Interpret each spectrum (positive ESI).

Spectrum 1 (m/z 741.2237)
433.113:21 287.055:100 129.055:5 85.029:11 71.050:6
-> Tentatively CC1OC(Oc2c(-c3ccc(O)cc3)oc3cc(OC4OC(CO)C(O)C(O)C4OC4OC(C)C(O)C(O)C4O)cc(O)c3c2=O)C(O)C(O)C1O or a related isomer (C33H40O19, [M+H]+). Likely class: Flavonoids. Eluted at 226 s.
Structure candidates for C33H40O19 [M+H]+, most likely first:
  Kaempferol-3-Glucoside-2''-Rhamnoside-7-Rhamnoside, CC1OC(Oc2cc(O)c3c(=O)c(OC4OC(CO)C(O)C(O)C4OC4OC(C)C(O)C(O)C4O)c(-c4ccc(O)cc4)oc3c2)C(O)C(O)C1O: 0.16
  CC1OC(Oc2cc(O)c3c(=O)c(OC4OC(C)C(O)C(O)C4OC4OC(CO)C(O)C(O)C4O)c(-c4ccc(O)cc4)oc3c2)C(O)C(O)C1O: 0.10
  CC1OC(Oc2c(-c3ccc(O)cc3)oc3cc(OC4OC(CO)C(O)C(O)C4OC4OC(C)C(O)C(O)C4O)cc(O)c3c2=O)C(O)C(O)C1O: 0.09
  CC1OC(Oc2cc(O)c3c(=O)c(OC4OC(C)C(OC5OC(CO)C(O)C(O)C5O)C(O)C4O)c(-c4ccc(O)cc4)oc3c2)C(O)C(O)C1O: 0.08
  not listed: 0.57
Peak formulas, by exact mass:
  71.050 C4H7O+
  85.029 C4H5O2+
  129.055 C6H9O3+
  287.055 C15H11O6+
  433.113 C21H21O10+

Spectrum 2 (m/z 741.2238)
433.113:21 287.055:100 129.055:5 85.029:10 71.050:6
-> Tentatively CC1OC(Oc2c(-c3ccc(O)cc3)oc3cc(OC4OC(CO)C(O)C(O)C4OC4OC(C)C(O)C(O)C4O)cc(O)c3c2=O)C(O)C(O)C1O or a related isomer (C33H40O19, [M+H]+). Likely class: Flavonoids. Eluted at 229 s.
Structure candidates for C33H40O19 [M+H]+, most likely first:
  Kaempferol-3-Glucoside-2''-Rhamnoside-7-Rhamnoside, CC1OC(Oc2cc(O)c3c(=O)c(OC4OC(CO)C(O)C(O)C4OC4OC(C)C(O)C(O)C4O)c(-c4ccc(O)cc4)oc3c2)C(O)C(O)C1O: 0.16
  CC1OC(Oc2cc(O)c3c(=O)c(OC4OC(C)C(O)C(O)C4OC4OC(CO)C(O)C(O)C4O)c(-c4ccc(O)cc4)oc3c2)C(O)C(O)C1O: 0.10
  CC1OC(Oc2c(-c3ccc(O)cc3)oc3cc(OC4OC(CO)C(O)C(O)C4OC4OC(C)C(O)C(O)C4O)cc(O)c3c2=O)C(O)C(O)C1O: 0.09
  CC1OC(Oc2cc(O)c3c(=O)c(OC4OC(C)C(OC5OC(CO)C(O)C(O)C5O)C(O)C4O)c(-c4ccc(O)cc4)oc3c2)C(O)C(O)C1O: 0.08
  not listed: 0.57
Peak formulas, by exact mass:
  71.050 C4H7O+
  85.029 C4H5O2+
  129.055 C6H9O3+
  287.055 C15H11O6+
  433.113 C21H21O10+

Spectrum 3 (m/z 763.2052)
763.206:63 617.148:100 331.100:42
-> Tentatively CC1OC(Oc2c(-c3ccc(O)cc3)oc3cc(OC4OC(CO)C(O)C(O)C4OC4OC(C)C(O)C(O)C4O)cc(O)c3c2=O)C(O)C(O)C1O or a related isomer (C33H40O19, [M+Na]+). Eluted at 228 s.
Structure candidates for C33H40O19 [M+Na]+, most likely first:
  CC1OC(Oc2c(-c3ccc(O)cc3)oc3cc(OC4OC(CO)C(O)C(O)C4OC4OC(C)C(O)C(O)C4O)cc(O)c3c2=O)C(O)C(O)C1O: 0.29
  Kaempferol-3-Glucoside-2''-Rhamnoside-7-Rhamnoside, CC1OC(Oc2cc(O)c3c(=O)c(OC4OC(CO)C(O)C(O)C4OC4OC(C)C(O)C(O)C4O)c(-c4ccc(O)cc4)oc3c2)C(O)C(O)C1O: 0.23
  Kaempferol-3-O-robinoside-7-O-rhamnoside, CC1OC(OCC2OC(Oc3c(-c4ccc(O)cc4)oc4cc(OC5OC(C)C(O)C(O)C5O)cc(O)c4c3=O)C(O)C(O)C2O)C(O)C(O)C1O: 0.19
  not listed: 0.29
Peak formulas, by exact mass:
  331.100 C12H20NaO9+
  617.148 C27H30NaO15+
  763.206 precursor

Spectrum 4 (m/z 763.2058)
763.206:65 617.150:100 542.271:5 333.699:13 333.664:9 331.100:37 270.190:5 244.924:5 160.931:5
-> Tentatively CC1OC(Oc2c(-c3ccc(O)cc3)oc3cc(OC4OC(CO)C(O)C(O)C4OC4OC(C)C(O)C(O)C4O)cc(O)c3c2=O)C(O)C(O)C1O or a related isomer (C33H40O19, [M+Na]+). Likely class: Flavonoids. Eluted at 221 s.
Structure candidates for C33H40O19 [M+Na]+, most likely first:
  CC1OC(Oc2c(-c3ccc(O)cc3)oc3cc(OC4OC(CO)C(O)C(O)C4OC4OC(C)C(O)C(O)C4O)cc(O)c3c2=O)C(O)C(O)C1O: 0.35
  Kaempferol-3-O-robinoside-7-O-rhamnoside, CC1OC(OCC2OC(Oc3c(-c4ccc(O)cc4)oc4cc(OC5OC(C)C(O)C(O)C5O)cc(O)c4c3=O)C(O)C(O)C2O)C(O)C(O)C1O: 0.15
  Kaempferol-3-Glucoside-2''-Rhamnoside-7-Rhamnoside, CC1OC(Oc2cc(O)c3c(=O)c(OC4OC(CO)C(O)C(O)C4OC4OC(C)C(O)C(O)C4O)c(-c4ccc(O)cc4)oc3c2)C(O)C(O)C1O: 0.06
  not listed: 0.44
Peak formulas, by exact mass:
  331.100 C12H20NaO9+
  763.206 precursor

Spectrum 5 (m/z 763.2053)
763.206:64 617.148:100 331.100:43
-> Tentatively CC1OC(Oc2c(-c3ccc(O)cc3)oc3cc(OC4OC(CO)C(O)C(O)C4OC4OC(C)C(O)C(O)C4O)cc(O)c3c2=O)C(O)C(O)C1O or a related isomer (C33H40O19, [M+Na]+). Likely class: Flavonoids. Eluted at 230 s.
Structure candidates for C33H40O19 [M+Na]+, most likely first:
  CC1OC(Oc2c(-c3ccc(O)cc3)oc3cc(OC4OC(CO)C(O)C(O)C4OC4OC(C)C(O)C(O)C4O)cc(O)c3c2=O)C(O)C(O)C1O: 0.29
  Kaempferol-3-Glucoside-2''-Rhamnoside-7-Rhamnoside, CC1OC(Oc2cc(O)c3c(=O)c(OC4OC(CO)C(O)C(O)C4OC4OC(C)C(O)C(O)C4O)c(-c4ccc(O)cc4)oc3c2)C(O)C(O)C1O: 0.23
  Kaempferol-3-O-robinoside-7-O-rhamnoside, CC1OC(OCC2OC(Oc3c(-c4ccc(O)cc4)oc4cc(OC5OC(C)C(O)C(O)C5O)cc(O)c4c3=O)C(O)C(O)C2O)C(O)C(O)C1O: 0.19
  not listed: 0.29
Peak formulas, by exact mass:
  331.100 C12H20NaO9+
  617.148 C27H30NaO15+
  763.206 precursor

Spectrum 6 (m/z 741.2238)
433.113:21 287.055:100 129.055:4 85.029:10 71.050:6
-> Tentatively CC1OC(Oc2c(-c3ccc(O)cc3)oc3cc(OC4OC(CO)C(O)C(O)C4OC4OC(C)C(O)C(O)C4O)cc(O)c3c2=O)C(O)C(O)C1O or a related isomer (C33H40O19, [M+H]+). Likely class: Flavonoids. Eluted at 222 s.
Structure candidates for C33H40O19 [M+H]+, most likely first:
  Kaempferol-3-Glucoside-2''-Rhamnoside-7-Rhamnoside, CC1OC(Oc2cc(O)c3c(=O)c(OC4OC(CO)C(O)C(O)C4OC4OC(C)C(O)C(O)C4O)c(-c4ccc(O)cc4)oc3c2)C(O)C(O)C1O: 0.16
  CC1OC(Oc2cc(O)c3c(=O)c(OC4OC(C)C(O)C(O)C4OC4OC(CO)C(O)C(O)C4O)c(-c4ccc(O)cc4)oc3c2)C(O)C(O)C1O: 0.10
  CC1OC(Oc2c(-c3ccc(O)cc3)oc3cc(OC4OC(CO)C(O)C(O)C4OC4OC(C)C(O)C(O)C4O)cc(O)c3c2=O)C(O)C(O)C1O: 0.09
  CC1OC(Oc2cc(O)c3c(=O)c(OC4OC(C)C(OC5OC(CO)C(O)C(O)C5O)C(O)C4O)c(-c4ccc(O)cc4)oc3c2)C(O)C(O)C1O: 0.08
  not listed: 0.57
Peak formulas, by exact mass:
  71.050 C4H7O+
  85.029 C4H5O2+
  129.055 C6H9O3+
  287.055 C15H11O6+
  433.113 C21H21O10+

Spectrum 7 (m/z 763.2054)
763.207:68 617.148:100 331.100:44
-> Tentatively CC1OC(Oc2c(-c3ccc(O)cc3)oc3cc(OC4OC(CO)C(O)C(O)C4OC4OC(C)C(O)C(O)C4O)cc(O)c3c2=O)C(O)C(O)C1O or a related isomer (C33H40O19, [M+Na]+). Likely class: Flavonoids. Eluted at 225 s.
Structure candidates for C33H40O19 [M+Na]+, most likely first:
  CC1OC(Oc2c(-c3ccc(O)cc3)oc3cc(OC4OC(CO)C(O)C(O)C4OC4OC(C)C(O)C(O)C4O)cc(O)c3c2=O)C(O)C(O)C1O: 0.29
  Kaempferol-3-Glucoside-2''-Rhamnoside-7-Rhamnoside, CC1OC(Oc2cc(O)c3c(=O)c(OC4OC(CO)C(O)C(O)C4OC4OC(C)C(O)C(O)C4O)c(-c4ccc(O)cc4)oc3c2)C(O)C(O)C1O: 0.23
  Kaempferol-3-O-robinoside-7-O-rhamnoside, CC1OC(OCC2OC(Oc3c(-c4ccc(O)cc4)oc4cc(OC5OC(C)C(O)C(O)C5O)cc(O)c4c3=O)C(O)C(O)C2O)C(O)C(O)C1O: 0.19
  not listed: 0.29
Peak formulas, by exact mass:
  331.100 C12H20NaO9+
  617.148 C27H30NaO15+
  763.207 precursor

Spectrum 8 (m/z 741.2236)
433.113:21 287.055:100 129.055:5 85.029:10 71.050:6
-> Tentatively CC1OC(Oc2c(-c3ccc(O)cc3)oc3cc(OC4OC(CO)C(O)C(O)C4OC4OC(C)C(O)C(O)C4O)cc(O)c3c2=O)C(O)C(O)C1O or a related isomer (C33H40O19, [M+H]+). Likely class: Flavonoids. Eluted at 232 s.
Structure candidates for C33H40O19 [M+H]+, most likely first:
  Kaempferol-3-Glucoside-2''-Rhamnoside-7-Rhamnoside, CC1OC(Oc2cc(O)c3c(=O)c(OC4OC(CO)C(O)C(O)C4OC4OC(C)C(O)C(O)C4O)c(-c4ccc(O)cc4)oc3c2)C(O)C(O)C1O: 0.16
  CC1OC(Oc2cc(O)c3c(=O)c(OC4OC(C)C(O)C(O)C4OC4OC(CO)C(O)C(O)C4O)c(-c4ccc(O)cc4)oc3c2)C(O)C(O)C1O: 0.10
  CC1OC(Oc2c(-c3ccc(O)cc3)oc3cc(OC4OC(CO)C(O)C(O)C4OC4OC(C)C(O)C(O)C4O)cc(O)c3c2=O)C(O)C(O)C1O: 0.09
  CC1OC(Oc2cc(O)c3c(=O)c(OC4OC(C)C(OC5OC(CO)C(O)C(O)C5O)C(O)C4O)c(-c4ccc(O)cc4)oc3c2)C(O)C(O)C1O: 0.08
  not listed: 0.57
Peak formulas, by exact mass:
  71.050 C4H7O+
  85.029 C4H5O2+
  129.055 C6H9O3+
  287.055 C15H11O6+
  433.113 C21H21O10+

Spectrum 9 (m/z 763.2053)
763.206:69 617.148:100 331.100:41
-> Tentatively CC1OC(Oc2c(-c3ccc(O)cc3)oc3cc(OC4OC(CO)C(O)C(O)C4OC4OC(C)C(O)C(O)C4O)cc(O)c3c2=O)C(O)C(O)C1O or a related isomer (C33H40O19, [M+Na]+). Likely class: Flavonoids. Eluted at 232 s.
Structure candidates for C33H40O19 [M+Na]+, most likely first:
  CC1OC(Oc2c(-c3ccc(O)cc3)oc3cc(OC4OC(CO)C(O)C(O)C4OC4OC(C)C(O)C(O)C4O)cc(O)c3c2=O)C(O)C(O)C1O: 0.29
  Kaempferol-3-Glucoside-2''-Rhamnoside-7-Rhamnoside, CC1OC(Oc2cc(O)c3c(=O)c(OC4OC(CO)C(O)C(O)C4OC4OC(C)C(O)C(O)C4O)c(-c4ccc(O)cc4)oc3c2)C(O)C(O)C1O: 0.23
  Kaempferol-3-O-robinoside-7-O-rhamnoside, CC1OC(OCC2OC(Oc3c(-c4ccc(O)cc4)oc4cc(OC5OC(C)C(O)C(O)C5O)cc(O)c4c3=O)C(O)C(O)C2O)C(O)C(O)C1O: 0.19
  not listed: 0.29
Peak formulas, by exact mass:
  331.100 C12H20NaO9+
  617.148 C27H30NaO15+
  763.206 precursor

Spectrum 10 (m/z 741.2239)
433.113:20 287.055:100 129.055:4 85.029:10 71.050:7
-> Tentatively CC1OC(Oc2c(-c3ccc(O)cc3)oc3cc(OC4OC(CO)C(O)C(O)C4OC4OC(C)C(O)C(O)C4O)cc(O)c3c2=O)C(O)C(O)C1O or a related isomer (C33H40O19, [M+H]+). Likely class: Flavonoids. Eluted at 223 s.
Structure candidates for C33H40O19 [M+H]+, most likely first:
  Kaempferol-3-Glucoside-2''-Rhamnoside-7-Rhamnoside, CC1OC(Oc2cc(O)c3c(=O)c(OC4OC(CO)C(O)C(O)C4OC4OC(C)C(O)C(O)C4O)c(-c4ccc(O)cc4)oc3c2)C(O)C(O)C1O: 0.16
  CC1OC(Oc2cc(O)c3c(=O)c(OC4OC(C)C(O)C(O)C4OC4OC(CO)C(O)C(O)C4O)c(-c4ccc(O)cc4)oc3c2)C(O)C(O)C1O: 0.10
  CC1OC(Oc2c(-c3ccc(O)cc3)oc3cc(OC4OC(CO)C(O)C(O)C4OC4OC(C)C(O)C(O)C4O)cc(O)c3c2=O)C(O)C(O)C1O: 0.09
  CC1OC(Oc2cc(O)c3c(=O)c(OC4OC(C)C(OC5OC(CO)C(O)C(O)C5O)C(O)C4O)c(-c4ccc(O)cc4)oc3c2)C(O)C(O)C1O: 0.08
  not listed: 0.57
Peak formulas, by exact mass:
  71.050 C4H7O+
  85.029 C4H5O2+
  129.055 C6H9O3+
  287.055 C15H11O6+
  433.113 C21H21O10+

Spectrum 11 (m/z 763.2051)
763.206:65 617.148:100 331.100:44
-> Tentatively CC1OC(Oc2c(-c3ccc(O)cc3)oc3cc(OC4OC(CO)C(O)C(O)C4OC4OC(C)C(O)C(O)C4O)cc(O)c3c2=O)C(O)C(O)C1O or a related isomer (C33H40O19, [M+Na]+). Likely class: Flavonoids. Eluted at 229 s.
Structure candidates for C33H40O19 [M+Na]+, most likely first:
  CC1OC(Oc2c(-c3ccc(O)cc3)oc3cc(OC4OC(CO)C(O)C(O)C4OC4OC(C)C(O)C(O)C4O)cc(O)c3c2=O)C(O)C(O)C1O: 0.29
  Kaempferol-3-Glucoside-2''-Rhamnoside-7-Rhamnoside, CC1OC(Oc2cc(O)c3c(=O)c(OC4OC(CO)C(O)C(O)C4OC4OC(C)C(O)C(O)C4O)c(-c4ccc(O)cc4)oc3c2)C(O)C(O)C1O: 0.23
  Kaempferol-3-O-robinoside-7-O-rhamnoside, CC1OC(OCC2OC(Oc3c(-c4ccc(O)cc4)oc4cc(OC5OC(C)C(O)C(O)C5O)cc(O)c4c3=O)C(O)C(O)C2O)C(O)C(O)C1O: 0.19
  not listed: 0.29
Peak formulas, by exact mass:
  331.100 C12H20NaO9+
  617.148 C27H30NaO15+
  763.206 precursor

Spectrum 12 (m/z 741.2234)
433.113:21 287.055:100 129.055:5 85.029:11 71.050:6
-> Tentatively CC1OC(Oc2c(-c3ccc(O)cc3)oc3cc(OC4OC(CO)C(O)C(O)C4OC4OC(C)C(O)C(O)C4O)cc(O)c3c2=O)C(O)C(O)C1O or a related isomer (C33H40O19, [M+H]+). Eluted at 228 s.
Structure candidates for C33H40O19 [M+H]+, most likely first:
  Kaempferol-3-Glucoside-2''-Rhamnoside-7-Rhamnoside, CC1OC(Oc2cc(O)c3c(=O)c(OC4OC(CO)C(O)C(O)C4OC4OC(C)C(O)C(O)C4O)c(-c4ccc(O)cc4)oc3c2)C(O)C(O)C1O: 0.16
  CC1OC(Oc2cc(O)c3c(=O)c(OC4OC(C)C(O)C(O)C4OC4OC(CO)C(O)C(O)C4O)c(-c4ccc(O)cc4)oc3c2)C(O)C(O)C1O: 0.10
  CC1OC(Oc2c(-c3ccc(O)cc3)oc3cc(OC4OC(CO)C(O)C(O)C4OC4OC(C)C(O)C(O)C4O)cc(O)c3c2=O)C(O)C(O)C1O: 0.09
  CC1OC(Oc2cc(O)c3c(=O)c(OC4OC(C)C(OC5OC(CO)C(O)C(O)C5O)C(O)C4O)c(-c4ccc(O)cc4)oc3c2)C(O)C(O)C1O: 0.08
  not listed: 0.57
Peak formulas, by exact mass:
  71.050 C4H7O+
  85.029 C4H5O2+
  129.055 C6H9O3+
  287.055 C15H11O6+
  433.113 C21H21O10+

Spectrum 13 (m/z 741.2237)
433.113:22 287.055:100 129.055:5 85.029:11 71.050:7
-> Tentatively CC1OC(Oc2c(-c3ccc(O)cc3)oc3cc(OC4OC(CO)C(O)C(O)C4OC4OC(C)C(O)C(O)C4O)cc(O)c3c2=O)C(O)C(O)C1O or a related isomer (C33H40O19, [M+H]+). Likely class: Flavonoids. Eluted at 221 s.
Structure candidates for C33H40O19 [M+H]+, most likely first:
  Kaempferol-3-Glucoside-2''-Rhamnoside-7-Rhamnoside, CC1OC(Oc2cc(O)c3c(=O)c(OC4OC(CO)C(O)C(O)C4OC4OC(C)C(O)C(O)C4O)c(-c4ccc(O)cc4)oc3c2)C(O)C(O)C1O: 0.16
  CC1OC(Oc2cc(O)c3c(=O)c(OC4OC(C)C(O)C(O)C4OC4OC(CO)C(O)C(O)C4O)c(-c4ccc(O)cc4)oc3c2)C(O)C(O)C1O: 0.10
  CC1OC(Oc2c(-c3ccc(O)cc3)oc3cc(OC4OC(CO)C(O)C(O)C4OC4OC(C)C(O)C(O)C4O)cc(O)c3c2=O)C(O)C(O)C1O: 0.09
  CC1OC(Oc2cc(O)c3c(=O)c(OC4OC(C)C(OC5OC(CO)C(O)C(O)C5O)C(O)C4O)c(-c4ccc(O)cc4)oc3c2)C(O)C(O)C1O: 0.08
  not listed: 0.57
Peak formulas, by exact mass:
  71.050 C4H7O+
  85.029 C4H5O2+
  129.055 C6H9O3+
  287.055 C15H11O6+
  433.113 C21H21O10+

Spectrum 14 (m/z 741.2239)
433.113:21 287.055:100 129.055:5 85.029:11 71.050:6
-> Tentatively CC1OC(Oc2c(-c3ccc(O)cc3)oc3cc(OC4OC(CO)C(O)C(O)C4OC4OC(C)C(O)C(O)C4O)cc(O)c3c2=O)C(O)C(O)C1O or a related isomer (C33H40O19, [M+H]+). Likely class: Flavonoids. Eluted at 225 s.
Structure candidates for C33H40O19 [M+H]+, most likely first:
  Kaempferol-3-Glucoside-2''-Rhamnoside-7-Rhamnoside, CC1OC(Oc2cc(O)c3c(=O)c(OC4OC(CO)C(O)C(O)C4OC4OC(C)C(O)C(O)C4O)c(-c4ccc(O)cc4)oc3c2)C(O)C(O)C1O: 0.16
  CC1OC(Oc2cc(O)c3c(=O)c(OC4OC(C)C(O)C(O)C4OC4OC(CO)C(O)C(O)C4O)c(-c4ccc(O)cc4)oc3c2)C(O)C(O)C1O: 0.10
  CC1OC(Oc2c(-c3ccc(O)cc3)oc3cc(OC4OC(CO)C(O)C(O)C4OC4OC(C)C(O)C(O)C4O)cc(O)c3c2=O)C(O)C(O)C1O: 0.09
  CC1OC(Oc2cc(O)c3c(=O)c(OC4OC(C)C(OC5OC(CO)C(O)C(O)C5O)C(O)C4O)c(-c4ccc(O)cc4)oc3c2)C(O)C(O)C1O: 0.08
  not listed: 0.57
Peak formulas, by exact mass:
  71.050 C4H7O+
  85.029 C4H5O2+
  129.055 C6H9O3+
  287.055 C15H11O6+
  433.113 C21H21O10+

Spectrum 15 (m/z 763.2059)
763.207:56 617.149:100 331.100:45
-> Likely formula C33H40O19 ([M+Na]+, ion C33H40NaO19+). Likely class: Flavonoids. Eluted at 224 s.
Structure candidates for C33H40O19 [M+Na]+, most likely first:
  Grosvenorine, CC1OC(Oc2c(-c3ccc(O)cc3)oc3cc(OC4OC(C)C(O)C(O)C4OC4OC(CO)C(O)C(O)C4O)cc(O)c3c2=O)C(O)C(O)C1O: 0.25
  CC1OC(Oc2c(-c3ccc(O)cc3)oc3cc(OC4OC(CO)C(O)C(O)C4OC4OC(C)C(O)C(O)C4O)cc(O)c3c2=O)C(O)C(O)C1O: 0.15
  CC1OC(OCC2OC(Oc3c(-c4ccc(O)cc4)oc4cc(C5OC(CO)C(O)C(O)C5O)cc(O)c4c3=O)C(O)C(O)C2O)C(O)C(O)C1O: 0.12
  CC1OC(Oc2cc(O)c3c(=O)c(O)c(-c4ccc(OC5C(CO)OC(OC6C(C)OC(O)C(O)C6O)C(O)C5O)cc4)oc3c2)C(O)C(O)C1O: 0.07
  not listed: 0.41
Peak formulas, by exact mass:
  331.100 C12H20NaO9+
  617.149 C27H30NaO15+
  763.207 precursor

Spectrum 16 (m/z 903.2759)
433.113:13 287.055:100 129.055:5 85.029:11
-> Tentatively CC1OC(OCC2OC(OC3C(Oc4c(-c5ccc(O)cc5)oc5cc(OC6OC(C)C(O)C(O)C6O)cc(O)c5c4=O)OC(CO)C(O)C3O)C(O)C(O)C2O)C(O)C(O)C1O or a related isomer (C39H50O24, [M+H]+). Eluted at 231 s.
Structure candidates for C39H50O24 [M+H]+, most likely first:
  CC1OC(Oc2c(-c3ccc(O)cc3)oc3cc(OC4OC(C)C(O)C(O)C4OC4OC(CO)C(O)C(O)C4OC4OC(CO)C(O)C(O)C4O)cc(O)c3c2=O)C(O)C(O)C1O: 0.13
  CC1OC(OCC2OC(OC3C(Oc4c(-c5ccc(O)cc5)oc5cc(OC6OC(C)C(O)C(O)C6O)cc(O)c5c4=O)OC(CO)C(O)C3O)C(O)C(O)C2O)C(O)C(O)C1O: 0.08
  CC1OC(OC2C(O)C(C)OC(Oc3cc(O)c4c(=O)c(OC5OC(COC6OC(CO)C(O)C(O)C6O)C(O)C(O)C5O)c(-c5ccc(O)cc5)oc4c3)C2O)C(O)C(O)C1O: 0.07
  CC1OC(Oc2cc(O)c3c(=O)c(OC4OC(C)C(OC5OC(CO)C(O)C(O)C5O)C(O)C4O)c(-c4ccc(O)cc4)oc3c2)C(O)C(O)C1OC1OC(CO)C(O)C(O)C1O: 0.04
  not listed: 0.68
Peak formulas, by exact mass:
  85.029 C4H5O2+
  129.055 C6H9O3+
  287.055 C15H11O6+
  433.113 C21H21O10+

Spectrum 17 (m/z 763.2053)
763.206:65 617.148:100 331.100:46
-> Tentatively CC1OC(Oc2c(-c3ccc(O)cc3)oc3cc(OC4OC(CO)C(O)C(O)C4OC4OC(C)C(O)C(O)C4O)cc(O)c3c2=O)C(O)C(O)C1O or a related isomer (C33H40O19, [M+Na]+). Likely class: Flavonoids. Eluted at 226 s.
Structure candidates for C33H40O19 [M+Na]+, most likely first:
  CC1OC(Oc2c(-c3ccc(O)cc3)oc3cc(OC4OC(CO)C(O)C(O)C4OC4OC(C)C(O)C(O)C4O)cc(O)c3c2=O)C(O)C(O)C1O: 0.52
  Grosvenorine, CC1OC(Oc2c(-c3ccc(O)cc3)oc3cc(OC4OC(C)C(O)C(O)C4OC4OC(CO)C(O)C(O)C4O)cc(O)c3c2=O)C(O)C(O)C1O: 0.12
  Kaempferol-3-O-robinoside-7-O-rhamnoside, CC1OC(OCC2OC(Oc3c(-c4ccc(O)cc4)oc4cc(OC5OC(C)C(O)C(O)C5O)cc(O)c4c3=O)C(O)C(O)C2O)C(O)C(O)C1O: 0.10
  Kaempferol-3-Glucoside-2''-Rhamnoside-7-Rhamnoside, CC1OC(Oc2cc(O)c3c(=O)c(OC4OC(CO)C(O)C(O)C4OC4OC(C)C(O)C(O)C4O)c(-c4ccc(O)cc4)oc3c2)C(O)C(O)C1O: 0.04
  not listed: 0.22
Peak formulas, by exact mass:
  331.100 C12H20NaO9+
  617.148 C27H30NaO15+
  763.206 precursor

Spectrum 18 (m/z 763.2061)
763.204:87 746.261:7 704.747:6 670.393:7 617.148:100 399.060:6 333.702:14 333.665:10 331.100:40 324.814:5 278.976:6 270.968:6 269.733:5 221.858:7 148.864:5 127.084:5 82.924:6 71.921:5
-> The ion is C33H40NaO19+. This scan alone may not settle the call. Eluted at 223 s.
Structure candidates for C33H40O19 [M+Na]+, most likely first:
  Grosvenorine, CC1OC(Oc2c(-c3ccc(O)cc3)oc3cc(OC4OC(C)C(O)C(O)C4OC4OC(CO)C(O)C(O)C4O)cc(O)c3c2=O)C(O)C(O)C1O: 0.20
  CC1OC(Oc2c(-c3ccc(O)cc3)oc3cc(OC4OC(CO)C(O)C(O)C4OC4OC(C)C(O)C(O)C4O)cc(O)c3c2=O)C(O)C(O)C1O: 0.12
  CC1OC(OCC2OC(Oc3c(-c4ccc(O)cc4)oc4cc(C5OC(CO)C(O)C(O)C5O)cc(O)c4c3=O)C(O)C(O)C2O)C(O)C(O)C1O: 0.10
  CC1OC(Oc2cc(O)c3c(=O)c(O)c(-c4ccc(OC5C(CO)OC(OC6C(C)OC(O)C(O)C6O)C(O)C5O)cc4)oc3c2)C(O)C(O)C1O: 0.05
  not listed: 0.53
Peak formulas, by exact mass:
  331.100 C12H20NaO9+
  399.060 C9H19O17+
  617.148 C27H30NaO15+
  763.204 precursor

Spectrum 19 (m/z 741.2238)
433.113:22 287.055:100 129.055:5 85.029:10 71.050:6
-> Tentatively CC1OC(Oc2c(-c3ccc(O)cc3)oc3cc(OC4OC(CO)C(O)C(O)C4OC4OC(C)C(O)C(O)C4O)cc(O)c3c2=O)C(O)C(O)C1O or a related isomer (C33H40O19, [M+H]+). Eluted at 227 s.
Structure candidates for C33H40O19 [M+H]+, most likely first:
  Kaempferol-3-Glucoside-2''-Rhamnoside-7-Rhamnoside, CC1OC(Oc2cc(O)c3c(=O)c(OC4OC(CO)C(O)C(O)C4OC4OC(C)C(O)C(O)C4O)c(-c4ccc(O)cc4)oc3c2)C(O)C(O)C1O: 0.16
  CC1OC(Oc2cc(O)c3c(=O)c(OC4OC(C)C(O)C(O)C4OC4OC(CO)C(O)C(O)C4O)c(-c4ccc(O)cc4)oc3c2)C(O)C(O)C1O: 0.10
  CC1OC(Oc2c(-c3ccc(O)cc3)oc3cc(OC4OC(CO)C(O)C(O)C4OC4OC(C)C(O)C(O)C4O)cc(O)c3c2=O)C(O)C(O)C1O: 0.09
  CC1OC(Oc2cc(O)c3c(=O)c(OC4OC(C)C(OC5OC(CO)C(O)C(O)C5O)C(O)C4O)c(-c4ccc(O)cc4)oc3c2)C(O)C(O)C1O: 0.08
  not listed: 0.57
Peak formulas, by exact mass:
  71.050 C4H7O+
  85.029 C4H5O2+
  129.055 C6H9O3+
  287.055 C15H11O6+
  433.113 C21H21O10+

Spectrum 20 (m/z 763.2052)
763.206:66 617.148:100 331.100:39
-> Tentatively CC1OC(Oc2c(-c3ccc(O)cc3)oc3cc(OC4OC(CO)C(O)C(O)C4OC4OC(C)C(O)C(O)C4O)cc(O)c3c2=O)C(O)C(O)C1O or a related isomer (C33H40O19, [M+Na]+). Likely class: Flavonoids. Eluted at 231 s.
Structure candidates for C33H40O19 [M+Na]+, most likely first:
  CC1OC(Oc2c(-c3ccc(O)cc3)oc3cc(OC4OC(CO)C(O)C(O)C4OC4OC(C)C(O)C(O)C4O)cc(O)c3c2=O)C(O)C(O)C1O: 0.29
  Kaempferol-3-Glucoside-2''-Rhamnoside-7-Rhamnoside, CC1OC(Oc2cc(O)c3c(=O)c(OC4OC(CO)C(O)C(O)C4OC4OC(C)C(O)C(O)C4O)c(-c4ccc(O)cc4)oc3c2)C(O)C(O)C1O: 0.23
  Kaempferol-3-O-robinoside-7-O-rhamnoside, CC1OC(OCC2OC(Oc3c(-c4ccc(O)cc4)oc4cc(OC5OC(C)C(O)C(O)C5O)cc(O)c4c3=O)C(O)C(O)C2O)C(O)C(O)C1O: 0.19
  not listed: 0.29
Peak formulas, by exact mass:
  331.100 C12H20NaO9+
  617.148 C27H30NaO15+
  763.206 precursor

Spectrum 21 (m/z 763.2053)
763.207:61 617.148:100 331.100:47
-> Tentatively CC1OC(Oc2c(-c3ccc(O)cc3)oc3cc(OC4OC(CO)C(O)C(O)C4OC4OC(C)C(O)C(O)C4O)cc(O)c3c2=O)C(O)C(O)C1O or a related isomer (C33H40O19, [M+Na]+). Eluted at 226 s.
Structure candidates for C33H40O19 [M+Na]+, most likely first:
  CC1OC(Oc2c(-c3ccc(O)cc3)oc3cc(OC4OC(CO)C(O)C(O)C4OC4OC(C)C(O)C(O)C4O)cc(O)c3c2=O)C(O)C(O)C1O: 0.29
  Kaempferol-3-Glucoside-2''-Rhamnoside-7-Rhamnoside, CC1OC(Oc2cc(O)c3c(=O)c(OC4OC(CO)C(O)C(O)C4OC4OC(C)C(O)C(O)C4O)c(-c4ccc(O)cc4)oc3c2)C(O)C(O)C1O: 0.23
  Kaempferol-3-O-robinoside-7-O-rhamnoside, CC1OC(OCC2OC(Oc3c(-c4ccc(O)cc4)oc4cc(OC5OC(C)C(O)C(O)C5O)cc(O)c4c3=O)C(O)C(O)C2O)C(O)C(O)C1O: 0.19
  not listed: 0.29
Peak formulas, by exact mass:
  331.100 C12H20NaO9+
  617.148 C27H30NaO15+
  763.207 precursor

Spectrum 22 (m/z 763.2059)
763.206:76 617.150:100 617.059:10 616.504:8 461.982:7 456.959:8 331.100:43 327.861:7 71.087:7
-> Likely formula C33H40O19 ([M+Na]+, ion C33H40NaO19+). Likely class: Flavonoids. Eluted at 222 s.
Structure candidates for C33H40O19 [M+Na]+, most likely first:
  Grosvenorine, CC1OC(Oc2c(-c3ccc(O)cc3)oc3cc(OC4OC(C)C(O)C(O)C4OC4OC(CO)C(O)C(O)C4O)cc(O)c3c2=O)C(O)C(O)C1O: 0.20
  CC1OC(Oc2c(-c3ccc(O)cc3)oc3cc(OC4OC(CO)C(O)C(O)C4OC4OC(C)C(O)C(O)C4O)cc(O)c3c2=O)C(O)C(O)C1O: 0.15
  CC1OC(OCC2OC(Oc3c(-c4ccc(O)cc4)oc4cc(C5OC(CO)C(O)C(O)C5O)cc(O)c4c3=O)C(O)C(O)C2O)C(O)C(O)C1O: 0.11
  CC1OC(Oc2cc(O)c3c(=O)c(O)c(-c4ccc(OC5C(CO)OC(OC6C(C)OC(O)C(O)C6O)C(O)C5O)cc4)oc3c2)C(O)C(O)C1O: 0.07
  not listed: 0.47
Peak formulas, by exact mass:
  331.100 C12H20NaO9+
  763.206 precursor

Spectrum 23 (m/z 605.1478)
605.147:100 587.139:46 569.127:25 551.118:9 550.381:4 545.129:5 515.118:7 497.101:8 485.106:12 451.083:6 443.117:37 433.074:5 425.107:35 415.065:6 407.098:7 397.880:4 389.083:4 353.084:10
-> Tentatively O=C(CC(=O)c1c(O)c(C2OCC(O)C(O)C2O)c(O)c(C2OC(CO)C(O)C(O)C2O)c1O)c1ccc(O)cc1 or a related isomer (C26H30O15, [M+Na]+). Eluted at 221 s.
Structure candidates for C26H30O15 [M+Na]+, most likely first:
  O=C(CC(=O)c1c(O)c(C2OCC(O)C(O)C2O)c(O)c(C2OC(CO)C(O)C(O)C2O)c1O)c1ccc(O)cc1: 0.37
  not listed: 0.63
Peak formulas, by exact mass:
  353.084 C14H18NaO9+
  389.083 C17H18NaO9+
  407.098 C19H19O10+
  433.074 C18H18NaO11+
  451.083 C18H20NaO12+
  587.139 C26H28NaO14+ (H2O lost)
  605.147 precursor

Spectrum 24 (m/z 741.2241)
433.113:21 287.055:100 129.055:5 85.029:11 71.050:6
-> Tentatively CC1OC(Oc2c(-c3ccc(O)cc3)oc3cc(OC4OC(CO)C(O)C(O)C4OC4OC(C)C(O)C(O)C4O)cc(O)c3c2=O)C(O)C(O)C1O or a related isomer (C33H40O19, [M+H]+). Likely class: Flavonoids. Eluted at 224 s.
Structure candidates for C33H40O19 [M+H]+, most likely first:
  Kaempferol-3-Glucoside-2''-Rhamnoside-7-Rhamnoside, CC1OC(Oc2cc(O)c3c(=O)c(OC4OC(CO)C(O)C(O)C4OC4OC(C)C(O)C(O)C4O)c(-c4ccc(O)cc4)oc3c2)C(O)C(O)C1O: 0.16
  CC1OC(Oc2cc(O)c3c(=O)c(OC4OC(C)C(O)C(O)C4OC4OC(CO)C(O)C(O)C4O)c(-c4ccc(O)cc4)oc3c2)C(O)C(O)C1O: 0.10
  CC1OC(Oc2c(-c3ccc(O)cc3)oc3cc(OC4OC(CO)C(O)C(O)C4OC4OC(C)C(O)C(O)C4O)cc(O)c3c2=O)C(O)C(O)C1O: 0.09
  CC1OC(Oc2cc(O)c3c(=O)c(OC4OC(C)C(OC5OC(CO)C(O)C(O)C5O)C(O)C4O)c(-c4ccc(O)cc4)oc3c2)C(O)C(O)C1O: 0.08
  not listed: 0.57
Peak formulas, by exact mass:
  71.050 C4H7O+
  85.029 C4H5O2+
  129.055 C6H9O3+
  287.055 C15H11O6+
  433.113 C21H21O10+

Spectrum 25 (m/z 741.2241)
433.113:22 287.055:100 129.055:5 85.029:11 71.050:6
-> Tentatively CC1OC(Oc2c(-c3ccc(O)cc3)oc3cc(OC4OC(CO)C(O)C(O)C4OC4OC(C)C(O)C(O)C4O)cc(O)c3c2=O)C(O)C(O)C1O or a related isomer (C33H40O19, [M+H]+). Likely class: Flavonoids. Eluted at 224 s.
Structure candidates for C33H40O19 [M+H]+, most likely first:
  Kaempferol-3-Glucoside-2''-Rhamnoside-7-Rhamnoside, CC1OC(Oc2cc(O)c3c(=O)c(OC4OC(CO)C(O)C(O)C4OC4OC(C)C(O)C(O)C4O)c(-c4ccc(O)cc4)oc3c2)C(O)C(O)C1O: 0.16
  CC1OC(Oc2cc(O)c3c(=O)c(OC4OC(C)C(O)C(O)C4OC4OC(CO)C(O)C(O)C4O)c(-c4ccc(O)cc4)oc3c2)C(O)C(O)C1O: 0.10
  CC1OC(Oc2c(-c3ccc(O)cc3)oc3cc(OC4OC(CO)C(O)C(O)C4OC4OC(C)C(O)C(O)C4O)cc(O)c3c2=O)C(O)C(O)C1O: 0.09
  CC1OC(Oc2cc(O)c3c(=O)c(OC4OC(C)C(OC5OC(CO)C(O)C(O)C5O)C(O)C4O)c(-c4ccc(O)cc4)oc3c2)C(O)C(O)C1O: 0.08
  not listed: 0.57
Peak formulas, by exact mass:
  71.050 C4H7O+
  85.029 C4H5O2+
  129.055 C6H9O3+
  287.055 C15H11O6+
  433.113 C21H21O10+

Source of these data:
Organism: Melilotus officinalis
MS platform: Orbitrap Fusion
Study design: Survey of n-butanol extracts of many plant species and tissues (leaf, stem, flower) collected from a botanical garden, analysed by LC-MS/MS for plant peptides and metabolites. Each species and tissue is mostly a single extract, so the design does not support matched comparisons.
Setting: botanical garden, adult live plants
Material: flower
Title: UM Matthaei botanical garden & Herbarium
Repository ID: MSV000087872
